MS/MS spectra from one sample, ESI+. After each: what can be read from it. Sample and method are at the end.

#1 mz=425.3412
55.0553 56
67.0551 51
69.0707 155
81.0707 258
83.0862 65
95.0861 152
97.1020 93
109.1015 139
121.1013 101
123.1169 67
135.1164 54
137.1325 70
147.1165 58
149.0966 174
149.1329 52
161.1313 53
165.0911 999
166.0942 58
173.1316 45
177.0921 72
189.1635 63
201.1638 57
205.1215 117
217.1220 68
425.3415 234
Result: Main product ions: 165.0911 C10H13O2+, 149.0966 C10H13O+, 109.1015 C8H13+, 95.0861 C7H11+, 81.0707 C6H9+, 69.0707 C5H9+. Tentatively alpha-Tocotrienol, CC(C)=CCCC(C)=CCCC(C)=CCCC1(C)CCc2c(C)c(O)c(C)c(C)c2O1 (C29H44O2, [M+H]+). Class: Prenol lipids. It comes off at 390 s.
Candidates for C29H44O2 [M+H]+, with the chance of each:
  0.64 alpha-Tocotrienol, CC(C)=CCCC(C)=CCCC(C)=CCCC1(C)CCc2c(C)c(O)c(C)c(C)c2O1
  0.03 C=CC(=C(C)CCC=C(C)CCCC(C)C)C1(C)CCc2c(C)c(O)c(C)c(C)c2O1
  0.33 other

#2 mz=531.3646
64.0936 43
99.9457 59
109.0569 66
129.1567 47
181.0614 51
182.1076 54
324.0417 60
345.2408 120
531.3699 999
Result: Tentative composition C30H52NaO6+. A better scan would help confirm this. It comes off at 297 s.

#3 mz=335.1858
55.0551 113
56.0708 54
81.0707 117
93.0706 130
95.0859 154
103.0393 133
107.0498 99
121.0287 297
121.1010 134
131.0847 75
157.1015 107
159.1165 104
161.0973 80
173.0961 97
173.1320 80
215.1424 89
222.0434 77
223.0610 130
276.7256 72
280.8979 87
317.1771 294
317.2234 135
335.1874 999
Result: Fragments: 121.0287 C7H5O2+, 95.0859 C7H11+. Tentative composition C19H27O5+. It comes off at 291 s.

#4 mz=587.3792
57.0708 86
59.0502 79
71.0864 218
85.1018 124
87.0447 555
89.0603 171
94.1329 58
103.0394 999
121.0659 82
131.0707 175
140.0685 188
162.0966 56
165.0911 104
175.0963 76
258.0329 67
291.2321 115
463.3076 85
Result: Assigned ions: 103.0394 C4H7O3+, 87.0447 C4H7O2+, 71.0864 C5H11+. Likely CCCCCCCCCc1ccc(OCCOCCOCCOCCOCCOCCOCCOCC(=O)O)cc1 (C31H54O10, [M+H]+). Class: Phenol ethers. It comes off at 413 s.
Candidates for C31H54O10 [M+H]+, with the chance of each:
  0.73 CCCCCCCCCc1ccc(OCCOCCOCCOCCOCCOCCOCCOCC(=O)O)cc1
  0.27 other

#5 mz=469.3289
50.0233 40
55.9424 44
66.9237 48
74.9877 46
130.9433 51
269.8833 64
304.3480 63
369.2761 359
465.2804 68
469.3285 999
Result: Tentative composition C28H46NaO4+. A better scan would help confirm this. It comes off at 453 s.

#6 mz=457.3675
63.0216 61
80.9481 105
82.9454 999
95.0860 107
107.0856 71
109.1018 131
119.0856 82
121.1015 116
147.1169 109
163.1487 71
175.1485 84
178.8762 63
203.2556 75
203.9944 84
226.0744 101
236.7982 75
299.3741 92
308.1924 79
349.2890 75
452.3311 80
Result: Peaks explained: 121.1015 C9H13+, 109.1018 C8H13+. Composition C30H49O3+; not identified further. Some main peaks are unassigned, so the spectrum may be mixed. It comes off at 411 s.

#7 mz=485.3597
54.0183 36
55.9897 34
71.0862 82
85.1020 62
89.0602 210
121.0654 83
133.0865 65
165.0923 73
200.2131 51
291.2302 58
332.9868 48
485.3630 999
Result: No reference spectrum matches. Formula: undetermined. Small ions: 121.0654 C8H9O+, 89.0602 C4H9O2+, 71.0862 C5H11+. Possible markers: 89.0602 (polyethylene glycol unit). It comes off at 386 s.

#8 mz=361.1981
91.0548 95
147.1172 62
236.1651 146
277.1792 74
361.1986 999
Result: Main product ions: 147.1172 C11H15+, 91.0548 C7H7+. Tentative composition C19H30NaO5+. It comes off at 301 s.

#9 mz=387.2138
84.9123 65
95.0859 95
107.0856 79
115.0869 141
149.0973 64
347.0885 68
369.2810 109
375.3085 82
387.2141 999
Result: Tentative composition C21H32NaO5+. This ion alone may not settle the call. It comes off at 331 s.

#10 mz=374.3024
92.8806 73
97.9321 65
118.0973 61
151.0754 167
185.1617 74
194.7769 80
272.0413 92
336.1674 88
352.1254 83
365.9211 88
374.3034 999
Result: Composition C22H41NNaO2+; not identified further. This ion alone may not settle the call. It comes off at 449 s.

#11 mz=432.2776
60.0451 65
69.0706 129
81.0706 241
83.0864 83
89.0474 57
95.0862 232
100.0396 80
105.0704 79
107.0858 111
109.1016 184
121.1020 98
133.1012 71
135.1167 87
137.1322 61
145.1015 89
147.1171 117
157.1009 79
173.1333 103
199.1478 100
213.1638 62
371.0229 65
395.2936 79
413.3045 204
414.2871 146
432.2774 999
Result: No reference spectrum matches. Formula: undetermined. Small ions: 109.1016 C8H13+, 95.0862 C7H11+, 81.0706 C6H9+. It comes off at 296 s.

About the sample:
Organism or sample type: Rattus norvegicus
MS platform: Q Exactive
Study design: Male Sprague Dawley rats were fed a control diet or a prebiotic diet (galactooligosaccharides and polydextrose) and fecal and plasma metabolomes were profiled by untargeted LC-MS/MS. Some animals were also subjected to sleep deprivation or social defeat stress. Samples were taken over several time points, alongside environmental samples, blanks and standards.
Material: feces
Strain: Sprague Dawley
Sleep: ad libitum
Latitude and longitude as deposited: 42.06 N, 87.67 W
Method: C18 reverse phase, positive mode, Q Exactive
Time: time point 3
Treatment: prebiotic diet (GOS and polydextrose)
Extract: methanol-water methanol-water (1:1)
Dataset: ONR Primary - Stool and Plasma
Tags: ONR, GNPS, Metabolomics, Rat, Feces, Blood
